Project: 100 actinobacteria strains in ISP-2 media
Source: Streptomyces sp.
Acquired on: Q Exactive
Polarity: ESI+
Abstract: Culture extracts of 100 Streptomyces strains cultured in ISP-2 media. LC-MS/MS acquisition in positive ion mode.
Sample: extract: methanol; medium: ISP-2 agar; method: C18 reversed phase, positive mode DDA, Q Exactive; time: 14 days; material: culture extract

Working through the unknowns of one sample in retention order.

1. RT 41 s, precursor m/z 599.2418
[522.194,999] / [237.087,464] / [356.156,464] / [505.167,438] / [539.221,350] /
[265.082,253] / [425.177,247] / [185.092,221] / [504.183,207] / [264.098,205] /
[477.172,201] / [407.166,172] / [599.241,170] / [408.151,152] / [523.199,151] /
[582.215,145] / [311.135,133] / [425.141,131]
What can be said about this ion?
Precursor loses NH3 to 582.215, C2H4O2 to 539.221. Candidate ion formulas, none certain: C23H43N4O10S2+ (100% of fragment height); C31H39N2O8S+ (96% of fragment height).

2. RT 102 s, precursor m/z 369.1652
[351.155,999] <C17H23N2O6+ loss of H2O> / [352.158,121] / [221.092,84] <C11H13N2O3+> / [211.144,70] <C11H19N2O2+> / [249.144,59] <C10H21N2O5+> /
[176.071,54] <C10H10NO2+> / [270.192,48] / [231.134,44] <C10H19N2O4+> / [192.065,43] <C10H10NO3+> / [121.028,31] /
[102.055,29] / [253.166,27] / [148.097,25] / [352.197,23] / [194.081,20]
What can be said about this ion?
Ion formula probably C17H25N2O7+.

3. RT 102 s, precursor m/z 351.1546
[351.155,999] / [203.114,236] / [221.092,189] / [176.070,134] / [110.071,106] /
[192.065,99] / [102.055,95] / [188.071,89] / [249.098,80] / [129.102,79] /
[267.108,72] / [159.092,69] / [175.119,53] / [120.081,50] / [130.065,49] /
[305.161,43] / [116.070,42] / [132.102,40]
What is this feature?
Small ions: 159.092 C10H11N2+, 130.065 C9H8N+, 120.081 C8H10N+, 116.070 C5H10NO2+, 110.071 C5H8N3+, 102.055 C4H8NO2+. Possible markers: 159.092 (tryptophan immonium), 130.065 (indole methylene), 120.081 (phenylalanine immonium).

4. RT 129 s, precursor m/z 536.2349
[217.082,999] <C8H13N2O5+> / [177.102,837] <C10H13N2O+> / [205.097,514] <C11H13N2O2+> / [116.071,421] <C5H10NO2+> / [421.172,389] <C19H25N4O7+> /
[320.124,386] <C15H18N3O5+> / [314.135,323] <C13H20N3O6+> / [120.081,277] <C8H10N+> / [217.118,231] <C9H17N2O4+> / [189.087,191] <C7H13N2O4+> /
[403.161,149] <C19H23N4O6+> / [129.102,149] <C6H13N2O+> / [130.050,110] <C5H8NO3+> / [171.076,107] <C7H11N2O3+> / [110.071,101] <C5H8N3+> /
[518.223,83] <C24H32N5O8+ loss of H2O> / [376.150,82] <C18H22N3O6+> / [423.185,78] <C19H27N4O7+>
Best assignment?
Ion C24H34N5O9+, likely [M+H]+ of C24H33N5O9; structure open.
Candidates for C24H33N5O9 [M+H]+, with the chance of each: NC(CCC(=O)O)C(=O)NC(CO)C(=O)NCC(=O)NC(Cc1ccccc1)C(=O)N1CCCC1C(=O)O (in silico) 0.11 | not listed 0.89

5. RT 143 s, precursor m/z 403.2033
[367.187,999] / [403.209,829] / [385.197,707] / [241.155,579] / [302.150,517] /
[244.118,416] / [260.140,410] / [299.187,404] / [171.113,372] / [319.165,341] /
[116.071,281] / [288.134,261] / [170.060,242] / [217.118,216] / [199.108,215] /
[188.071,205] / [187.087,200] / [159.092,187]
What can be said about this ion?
Small ions: 159.092 C10H11N2+, 116.071 C5H10NO2+. Possible markers: 159.092 (tryptophan immonium).

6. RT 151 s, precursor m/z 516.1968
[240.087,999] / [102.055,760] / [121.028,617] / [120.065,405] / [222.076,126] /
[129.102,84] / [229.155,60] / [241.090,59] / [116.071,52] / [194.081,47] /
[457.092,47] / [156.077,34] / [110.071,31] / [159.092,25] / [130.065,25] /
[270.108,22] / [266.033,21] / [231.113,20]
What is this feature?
Small ions: 120.065 C4H10NO3+, 116.071 C5H10NO2+, 102.055 C4H8NO2+.

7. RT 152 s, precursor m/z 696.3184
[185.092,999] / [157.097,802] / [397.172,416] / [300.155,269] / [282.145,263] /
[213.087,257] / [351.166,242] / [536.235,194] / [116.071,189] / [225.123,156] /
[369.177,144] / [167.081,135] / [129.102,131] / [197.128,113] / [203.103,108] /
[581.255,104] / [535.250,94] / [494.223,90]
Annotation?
Small ions: 116.071 C5H10NO2+. Candidate ion formulas, none certain: C29H50N3O16+ (100% of fragment height).

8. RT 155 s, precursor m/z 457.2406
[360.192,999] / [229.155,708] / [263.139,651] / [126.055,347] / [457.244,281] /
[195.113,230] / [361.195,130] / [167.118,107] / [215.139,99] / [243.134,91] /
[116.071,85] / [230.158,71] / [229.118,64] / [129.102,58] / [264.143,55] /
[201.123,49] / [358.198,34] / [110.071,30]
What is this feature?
Small ions: 116.071 C5H10NO2+.

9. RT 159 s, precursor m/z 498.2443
[366.166,999] <C17H24N3O6+> / [480.234,927] <C23H34N3O8+ loss of H2O> / [378.223,288] <C16H32N3O7+> / [277.176,207] <C12H25N2O5+> / [481.237,139] /
[100.076,114] <C5H10NO+> / [222.076,109] <C11H12NO4+> / [367.169,100] / [176.071,99] <C10H10NO2+> / [348.155,98] <C17H22N3O5+> /
[116.071,82] <C5H10NO2+> / [360.213,77] <C16H30N3O6+> / [163.108,76] <C6H15N2O3+> / [128.071,72] <C6H10NO2+> / [246.145,68] <C10H20N3O4+> /
[264.155,59] <C10H22N3O5+> / [145.097,54] <C6H13N2O2+> / [194.081,44] <C10H12NO3+>
Annotation?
Ion formula probably C23H36N3O9+.

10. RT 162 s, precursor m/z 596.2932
[136.076,999] <C8H10NO+> / [316.150,868] <C13H22N3O6+> / [281.150,698] <C14H21N2O4+> / [249.159,305] <C14H21N2O2+> / [203.066,282] <C7H11N2O5+> /
[129.102,186] <C6H13N2O+> / [348.155,175] <C17H22N3O5+> / [270.145,171] <C12H20N3O4+> / [116.071,170] <C5H10NO2+> / [120.081,163] <C8H10N+> /
[173.092,157] <C7H13N2O3+> / [277.154,139] <C15H21N2O3+> / [288.155,117] <C12H22N3O5+> / [229.154,104] <C11H21N2O3+> / [110.071,97] <C5H8N3+> /
[433.208,95] / [578.282,89] <C27H40N5O9+ loss of H2O> / [451.219,83] <C21H31N4O7+>
What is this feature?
Ion formula probably C27H42N5O10+.

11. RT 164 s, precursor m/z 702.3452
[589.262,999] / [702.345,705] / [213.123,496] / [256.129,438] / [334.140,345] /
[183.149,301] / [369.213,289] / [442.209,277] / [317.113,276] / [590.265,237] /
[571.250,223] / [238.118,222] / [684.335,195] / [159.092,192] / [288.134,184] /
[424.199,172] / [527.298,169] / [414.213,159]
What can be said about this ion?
Precursor loses H2O to 684.335. Small ions: 159.092 C10H11N2+. Possible markers: 159.092 (tryptophan immonium). Candidate ion formulas, none certain: C32H52N3O14+ (96% of fragment height).

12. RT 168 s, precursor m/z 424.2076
[406.197,999] <C20H28N3O6+ loss of H2O> / [203.139,506] <C9H19N2O3+> / [126.091,291] <C7H12NO+> / [304.187,237] <C13H26N3O5+> / [407.201,147] /
[213.123,37] / [286.176,37] / [194.081,37] / [346.176,37] / [195.113,36] /
[120.081,32] / [116.071,29] / [176.071,28] / [129.102,26] / [139.123,25] /
[215.139,25] / [204.143,25] / [364.187,23]
What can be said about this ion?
Ion formula probably C20H30N3O7+.

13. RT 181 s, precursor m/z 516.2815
[373.223,999] <C20H29N4O3+> / [254.150,592] <C12H20N3O3+> / [302.150,568] <C16H20N3O3+> / [401.218,408] <C21H29N4O4+> / [155.081,277] <C7H11N2O2+> /
[245.128,186] <C14H17N2O2+> / [116.071,180] <C5H10NO2+> / [217.134,160] <C13H17N2O+> / [374.227,154] / [129.102,146] <C6H13N2O+> /
[229.155,146] <C11H21N2O3+> / [120.081,128] <C8H10N+> / [226.155,128] <C11H20N3O2+> / [516.283,84] <C26H38N5O6+ (precursor)> / [369.213,79] <C17H29N4O5+> /
[215.139,62] <C10H19N2O3+> / [303.154,58] / [159.092,57] <C10H11N2+>
Which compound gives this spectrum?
Ion C26H38N5O6+, likely [M+H]+ of C26H37N5O6; structure open.
Candidates for C26H37N5O6 [M+H]+, with the chance of each: CC(C)CC(NC(=O)C(Cc1c[nH]c2ccccc12)NC(=O)C(N)C(C)O)C(=O)N1CCCC1C(=O)O (in silico) 0.04 | CC(C)CC(NC(=O)C(N)C(C)O)C(=O)NC(Cc1c[nH]c2ccccc12)C(=O)N1CCCC1C(=O)O (in silico) 0.03 | CC(C)CC(N)C(=O)NC(C(=O)NC(Cc1c[nH]c2ccccc12)C(=O)N1CCCC1C(=O)O)C(C)O (in silico) 0.03 | not listed 0.90

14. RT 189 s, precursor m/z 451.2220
[451.223,999] <C26H31N2O5+ (precursor)> / [194.081,879] <C10H12NO3+> / [180.102,191] <C10H14NO2+> / [360.168,177] <C19H24N2O5+•> / [152.071,101] <C8H10NO2+> /
[423.227,86] <C25H31N2O4+ loss of CO> / [166.086,78] <C9H12NO2+> / [258.149,71] <C16H20NO2+> / [256.133,61] <C16H18NO2+> / [359.160,57] <C19H23N2O5+ loss of C7H8> /
[195.084,51] / [287.139,39] <C16H19N2O3+> / [270.149,19] / [116.071,19] / [120.081,19]
Which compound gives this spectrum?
Ion C26H31N2O5+, likely [M+H]+ of C26H30N2O5; structure open.

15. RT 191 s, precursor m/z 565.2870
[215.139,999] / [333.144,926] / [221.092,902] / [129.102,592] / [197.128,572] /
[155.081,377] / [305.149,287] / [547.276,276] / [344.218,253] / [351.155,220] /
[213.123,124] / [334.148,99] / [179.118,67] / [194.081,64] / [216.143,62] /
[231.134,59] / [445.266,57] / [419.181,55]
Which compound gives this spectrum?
Precursor loses H2O to 547.276. Candidate ion formulas, none certain: C27H41N4O9+ (97% of fragment height).

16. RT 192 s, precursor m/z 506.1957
[343.165,999] <C19H23N2O4+> / [344.169,177] / [506.195,154] <C24H32N3O7S+ (precursor)> / [377.153,69] <C19H25N2O4S+> / [116.071,35] /
[263.139,25] / [120.081,23]
Identity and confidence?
Ion formula probably C24H32N3O7S+. Likely class: Carboxylic acids and derivatives.

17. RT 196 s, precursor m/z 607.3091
[230.077,999] <C8H12N3O5+> / [329.145,812] <C13H21N4O6+> / [301.151,664] / [279.170,275] <C15H23N2O3+> / [129.102,94] <C6H13N2O+> /
[283.140,89] / [173.056,77] <C6H9N2O4+> / [330.149,73] / [185.056,54] <C7H9N2O4+> / [166.086,51] <C9H12NO2+> /
[414.235,50] <C18H32N5O6+> / [214.119,47] <C9H16N3O3+> / [298.140,41] <C13H20N3O5+> / [302.154,40] / [212.067,34] /
[343.161,32] / [311.135,31] / [231.081,31]
Identity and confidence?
Ion C28H43N6O9+, likely [M+H]+ of C28H42N6O9; structure open.

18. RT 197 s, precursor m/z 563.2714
[197.128,999] <C10H17N2O2+> / [303.134,943] <C16H19N2O4+> / [324.192,921] <C16H26N3O4+> / [129.102,866] <C6H13N2O+> / [215.139,765] <C10H19N2O3+> /
[155.081,715] <C7H11N2O2+> / [331.129,606] <C17H19N2O5+> / [116.071,350] <C5H10NO2+> / [545.260,327] <C27H37N4O8+ loss of H2O> / [285.123,308] <C16H17N2O3+> /
[313.118,276] <C17H17N2O4+> / [527.250,240] <C27H35N4O7+ loss of 2 H2O> / [349.140,240] <C17H21N2O6+> / [263.139,229] <C14H19N2O3+> / [425.239,202] <C20H33N4O6+> /
[379.168,200] / [179.118,190] <C10H15N2O+> / [211.108,187] <C10H15N2O3+>
Annotation?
Ion formula probably C27H39N4O9+.

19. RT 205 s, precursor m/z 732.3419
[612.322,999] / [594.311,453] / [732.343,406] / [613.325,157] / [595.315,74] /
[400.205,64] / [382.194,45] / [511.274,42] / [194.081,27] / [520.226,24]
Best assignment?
Ion C33H51N5NaO12+, likely [M+Na]+ of C33H51N5O12; structure open. Another ion of the same compound would help confirm this.

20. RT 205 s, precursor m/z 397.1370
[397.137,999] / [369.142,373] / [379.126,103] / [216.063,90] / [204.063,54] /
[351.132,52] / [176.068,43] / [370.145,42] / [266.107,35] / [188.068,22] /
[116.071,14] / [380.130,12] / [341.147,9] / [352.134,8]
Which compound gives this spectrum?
Precursor loses H2O to 379.126, CO to 369.142, CH2O2 to 351.132. Candidate ion formulas, none certain: C19H22N2NaO6+ (81% of fragment height).

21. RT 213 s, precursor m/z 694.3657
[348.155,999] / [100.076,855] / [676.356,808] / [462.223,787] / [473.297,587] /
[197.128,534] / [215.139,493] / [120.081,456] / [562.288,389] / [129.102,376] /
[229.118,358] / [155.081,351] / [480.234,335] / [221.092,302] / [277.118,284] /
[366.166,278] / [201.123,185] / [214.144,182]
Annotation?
Precursor loses H2O to 676.356. Small ions: 120.081 C8H10N+. Possible markers: 120.081 (phenylalanine immonium). Candidate ion formulas, none certain: C36H53N3NaO9+ (100% of fragment height).

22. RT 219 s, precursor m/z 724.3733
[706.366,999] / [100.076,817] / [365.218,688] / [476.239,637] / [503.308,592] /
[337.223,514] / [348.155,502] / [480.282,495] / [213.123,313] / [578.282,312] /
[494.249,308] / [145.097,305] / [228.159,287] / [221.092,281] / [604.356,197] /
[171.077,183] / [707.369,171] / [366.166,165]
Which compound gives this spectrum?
Candidate ion formulas, none certain: C46H50N3O5+ (93% of fragment height). If right, neutral C46H49N3O5, [M+H]+. If C46H50N3O5+: main product ions: 706.366 C46H48N3O4+, 503.308 C35H39N2O+, 494.249 C36H32NO+, 476.239 C36H30N+, 348.155 C17H22N3O5+, 228.159 C12H22NO3+, 221.092 C11H13N2O3+, 213.123 C10H17N2O3+, 171.077 C7H11N2O3+, 145.097 C6H13N2O2+, 100.076 C5H10NO+.

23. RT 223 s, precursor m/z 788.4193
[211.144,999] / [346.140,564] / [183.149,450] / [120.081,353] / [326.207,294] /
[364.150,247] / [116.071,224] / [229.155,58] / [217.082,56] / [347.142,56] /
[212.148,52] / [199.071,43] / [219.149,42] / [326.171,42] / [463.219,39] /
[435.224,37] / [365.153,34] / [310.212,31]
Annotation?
Small ions: 120.081 C8H10N+, 116.071 C5H10NO2+. Possible markers: 120.081 (phenylalanine immonium).

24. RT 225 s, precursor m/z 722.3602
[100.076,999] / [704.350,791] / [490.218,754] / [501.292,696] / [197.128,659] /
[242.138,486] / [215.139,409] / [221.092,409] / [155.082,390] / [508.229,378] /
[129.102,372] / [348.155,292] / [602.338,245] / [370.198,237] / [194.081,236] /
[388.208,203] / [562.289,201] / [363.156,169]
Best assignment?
Precursor loses H2O to 704.350. Small ions: 155.082 C7H11N2O2+.

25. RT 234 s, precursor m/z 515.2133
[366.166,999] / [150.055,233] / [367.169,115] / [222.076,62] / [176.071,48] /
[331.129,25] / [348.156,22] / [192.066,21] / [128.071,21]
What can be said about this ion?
Candidate ion formulas, none certain: C25H31N4O8+ (100% of fragment height).
